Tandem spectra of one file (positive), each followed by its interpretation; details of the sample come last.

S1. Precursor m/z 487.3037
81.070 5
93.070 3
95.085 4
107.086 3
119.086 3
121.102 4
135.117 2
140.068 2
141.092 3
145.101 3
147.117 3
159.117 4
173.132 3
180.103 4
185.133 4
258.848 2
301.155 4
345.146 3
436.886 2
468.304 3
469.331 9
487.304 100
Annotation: Tentative composition C27H44NaO6+. This scan alone may not settle the call. Confidence 0.79. Retention 3.9 min.
Peaks: 487.304: C27H44NaO6+ (precursor); 185.133: C14H17+; 173.132: C13H17+; 159.117: C12H15+; 147.117: C11H15+; 145.101: C11H13+; 135.117: C10H15+; 121.102: C9H13+; 119.086: C9H11+; 107.086: C8H11+; 95.085: C7H11+; 93.070: C7H9+; 81.070: C6H9+

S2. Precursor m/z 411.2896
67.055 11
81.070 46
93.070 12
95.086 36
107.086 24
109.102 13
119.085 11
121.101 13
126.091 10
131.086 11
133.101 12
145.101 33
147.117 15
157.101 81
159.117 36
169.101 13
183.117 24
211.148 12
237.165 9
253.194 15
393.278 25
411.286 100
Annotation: Low-mass fragments fit 169.101 C13H13+, 159.117 C12H15+, 157.101 C12H13+, 147.117 C11H15+, 145.101 C11H13+, 133.101 C10H13+, 131.086 C10H11+, 126.091 C7H12NO+, 121.101 C9H13+, 119.085 C9H11+, 109.102 C8H13+, 107.086 C8H11+, 95.086 C7H11+, 93.070 C7H9+, 81.070 C6H9+, 67.055 C5H7+. No formula scored well. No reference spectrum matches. Retention 4.0 min.

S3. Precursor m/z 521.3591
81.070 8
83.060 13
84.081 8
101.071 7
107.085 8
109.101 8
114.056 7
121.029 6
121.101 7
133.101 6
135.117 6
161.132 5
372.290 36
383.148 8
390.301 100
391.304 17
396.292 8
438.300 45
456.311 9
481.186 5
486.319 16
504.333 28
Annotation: Tentative composition C29H49N2O6+. Confidence 0.64. Retention 4.0 min.
Peaks: 504.333: C29H46NO6+ (NH3 lost); 456.311: C28H42NO4+ (CH7NO2 lost); 438.300: C28H40NO3+ (CH9NO3 lost); 396.292: C26H38NO2+; 390.301: C24H40NO3+; 372.290: C24H38NO2+; 161.132: C12H17+; 135.117: C10H15+; 133.101: C10H13+; 121.101: C9H13+; 121.029: C7H5O2+; 114.056: C5H8NO2+; 109.101: C8H13+; 107.085: C8H11+; 101.071: C4H9N2O+; 84.081: C5H10N+; 83.060: C4H7N2+; 81.070: C6H9+

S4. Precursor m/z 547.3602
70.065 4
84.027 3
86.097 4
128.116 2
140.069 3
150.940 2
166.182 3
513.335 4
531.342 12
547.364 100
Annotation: Low-mass fragments fit 86.097 C5H12N+, 70.065 C4H8N+. Commonly read as 86.097 (leucine or isoleucine immonium), 70.065 (proline immonium), though other structures fit. No formula scored well. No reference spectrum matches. Retention 3.8 min.

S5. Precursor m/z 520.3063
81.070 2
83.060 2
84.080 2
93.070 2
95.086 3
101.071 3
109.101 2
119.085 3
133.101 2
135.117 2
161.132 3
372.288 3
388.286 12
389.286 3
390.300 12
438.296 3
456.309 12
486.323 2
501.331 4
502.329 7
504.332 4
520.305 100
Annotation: Tentative composition C27H47NNaO5S+. This scan alone may not settle the call. Confidence 0.69. Retention 4.0 min.
Peaks: 520.305: C27H47NNaO5S+ (precursor); 456.309: C26H43NNaO4+ (CH4OS lost); 390.300: C24H40NO3+; 388.286: C24H38NO3+; 161.132: C12H17+; 135.117: C10H15+; 133.101: C10H13+; 119.085: C9H11+; 109.101: C8H13+; 95.086: C7H11+; 93.070: C7H9+; 84.080: C5H10N+; 81.070: C6H9+

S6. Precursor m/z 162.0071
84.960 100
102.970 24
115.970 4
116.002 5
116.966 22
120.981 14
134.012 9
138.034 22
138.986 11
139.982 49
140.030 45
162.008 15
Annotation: Reads as inorganic or metal-containing ion. Confidence 0.80. Retention 3.9 min.

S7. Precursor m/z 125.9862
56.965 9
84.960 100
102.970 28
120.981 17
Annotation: Likely calcium adduct ion: CaC3H4NO2+. Confidence 0.65. Retention 3.9 min.

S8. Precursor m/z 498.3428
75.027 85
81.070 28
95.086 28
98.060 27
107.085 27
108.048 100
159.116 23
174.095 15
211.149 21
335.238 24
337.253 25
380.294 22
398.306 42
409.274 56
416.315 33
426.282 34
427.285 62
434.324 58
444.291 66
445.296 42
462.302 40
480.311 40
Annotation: Tentative composition C27H48NO7+. Confidence 0.55. Retention 3.9 min.
Peaks: 445.296: C27H41O5+ (2 H2O + NH3 lost); 427.285: C27H39O4+ (H9NO3 lost); 416.315: C26H42NO3+ (CH6O4 lost); 409.274: C27H37O3+ (H11NO4 lost); 398.306: C26H40NO2+; 380.294: C26H38NO+; 337.253: C24H33O+; 335.238: C24H31O+; 211.149: C16H19+; 159.116: C12H15+; 107.085: C8H11+; 98.060: C5H8NO+; 95.086: C7H11+; 81.070: C6H9+

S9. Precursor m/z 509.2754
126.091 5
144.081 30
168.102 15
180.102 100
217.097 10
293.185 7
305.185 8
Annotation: Low-mass fragments fit 144.081 C10H10N+. Tentative formulas, best first: C28H37N4O5+ 0.17. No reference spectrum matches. Retention 3.9 min.

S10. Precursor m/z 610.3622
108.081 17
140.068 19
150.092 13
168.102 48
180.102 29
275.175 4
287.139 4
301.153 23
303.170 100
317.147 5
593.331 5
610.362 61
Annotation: [M+NH4]+ of C33H44N4O6; best candidate, uncertain: Urobilinogen, CCC1=C(C)C(Cc2[nH]c(Cc3[nH]c(CC4NC(=O)C(C)=C4CC)c(C)c3CCC(=O)O)c(CCC(=O)O)c2C)NC1=O. Confidence 0.68. Retention 4.0 min.
Peaks: 610.362: C33H48N5O6+ (precursor); 303.170: C17H23N2O3+; 287.139: C16H19N2O3+; 275.175: C16H23N2O2+; 180.102: C10H14NO2+; 168.102: C9H14NO2+; 150.092: C9H12NO+; 108.081: C7H10N+
Structure candidates for C33H44N4O6 [M+NH4]+, most likely first: Urobilinogen, CCC1=C(C)C(Cc2[nH]c(Cc3[nH]c(CC4NC(=O)C(C)=C4CC)c(C)c3CCC(=O)O)c(CCC(=O)O)c2C)NC1=O 0.68; not listed 0.32

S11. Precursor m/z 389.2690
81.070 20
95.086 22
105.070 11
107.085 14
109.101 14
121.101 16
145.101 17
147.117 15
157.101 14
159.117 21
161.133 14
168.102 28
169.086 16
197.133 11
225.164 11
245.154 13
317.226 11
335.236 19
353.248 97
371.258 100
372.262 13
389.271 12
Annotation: [M+H-2H2O]+ of C24H40O6; probably CC(CCC(=O)O)C1CCC2C3C(O)C(O)C4CC(O)CCC4(C)C3CC(O)C12C or a near isomer. Confidence 0.81. Retention 3.9 min.
Peaks: 389.271: C24H37O4+ (precursor); 371.258: C24H35O3+ (H2O lost); 353.248: C24H33O2+ (2 H2O lost); 335.236: C24H31O+ (3 H2O lost); 317.226: C24H29+ (H8O4 lost); 245.154: C16H21O2+; 225.164: C17H21+; 197.133: C15H17+; 169.086: C9H13O3+; 161.133: C12H17+; 159.117: C12H15+; 157.101: C12H13+; 147.117: C11H15+; 145.101: C11H13+; 121.101: C9H13+; 109.101: C8H13+; 107.085: C8H11+; 105.070: C8H9+; 95.086: C7H11+; 81.070: C6H9+
Structure candidates, most likely first: 3beta,7alpha,12alpha-Trihydroxychol-5-en-24-oic Acid, CC(CCC(=O)O)C1CCC2C3C(O)C=C4CC(O)CCC4(C)C3CC(O)C12C as [M+H-H2O]+ 0.11; CC(CCC(=O)O)C1CCC2C3C(O)C(O)C4CC(O)CCC4(C)C3CC(O)C12C as [M+H-2H2O]+ 0.05; CC(CCC(=O)O)C1CCC2C3C(=O)C(O)C4CC(O)CCC4(C)C3CCC12C as [M+H-H2O]+ 0.04; not listed 0.80

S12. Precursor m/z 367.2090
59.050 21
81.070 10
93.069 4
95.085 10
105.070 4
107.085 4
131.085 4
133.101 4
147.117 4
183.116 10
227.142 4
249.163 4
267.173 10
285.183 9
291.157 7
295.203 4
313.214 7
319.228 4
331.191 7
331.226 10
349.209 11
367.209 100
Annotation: Tentative composition C18H32NaO6+. Confidence 0.77. Retention 3.8 min.
Peaks: 367.209: C18H32NaO6+ (precursor); 291.157: C15H24NaO4+ (C3H8O2 lost); 227.142: C16H19O+; 183.116: C14H15+; 147.117: C11H15+; 133.101: C10H13+; 131.085: C10H11+; 107.085: C8H11+; 105.070: C8H9+; 95.085: C7H11+; 93.069: C7H9+; 81.070: C6H9+; 59.050: C3H7O+

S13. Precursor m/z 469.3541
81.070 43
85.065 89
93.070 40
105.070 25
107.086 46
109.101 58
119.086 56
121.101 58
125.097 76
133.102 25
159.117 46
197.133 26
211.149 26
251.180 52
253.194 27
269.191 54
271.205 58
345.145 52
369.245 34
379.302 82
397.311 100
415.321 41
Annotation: Low-mass fragments fit 159.117 C12H15+, 133.102 C10H13+, 125.097 C8H13O+, 121.101 C9H13+, 119.086 C9H11+, 109.101 C8H13+, 107.086 C8H11+, 105.070 C8H9+, 93.070 C7H9+, 85.065 C5H9O+, 81.070 C6H9+. No formula scored well. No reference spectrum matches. Retention 4.0 min.

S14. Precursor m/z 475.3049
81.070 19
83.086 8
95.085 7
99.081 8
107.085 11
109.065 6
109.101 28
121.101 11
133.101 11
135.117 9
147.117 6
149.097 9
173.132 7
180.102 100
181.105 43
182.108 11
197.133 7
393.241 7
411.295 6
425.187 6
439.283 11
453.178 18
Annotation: Ion formula C28H43O6+; adduct and structure open. This scan alone may not settle the call. Retention 3.8 min.

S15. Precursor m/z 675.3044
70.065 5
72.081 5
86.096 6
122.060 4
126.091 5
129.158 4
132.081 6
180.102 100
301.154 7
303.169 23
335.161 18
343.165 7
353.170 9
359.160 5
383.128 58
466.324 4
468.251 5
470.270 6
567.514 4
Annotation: Low-mass fragments fit 132.081 C9H10N+, 86.096 C5H12N+, 72.081 C4H10N+. No formula scored well. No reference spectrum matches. Retention 4.0 min.

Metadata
Species: Rattus norvegicus
Acquired on: maXis
Method: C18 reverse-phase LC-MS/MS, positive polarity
Material: feces
Title: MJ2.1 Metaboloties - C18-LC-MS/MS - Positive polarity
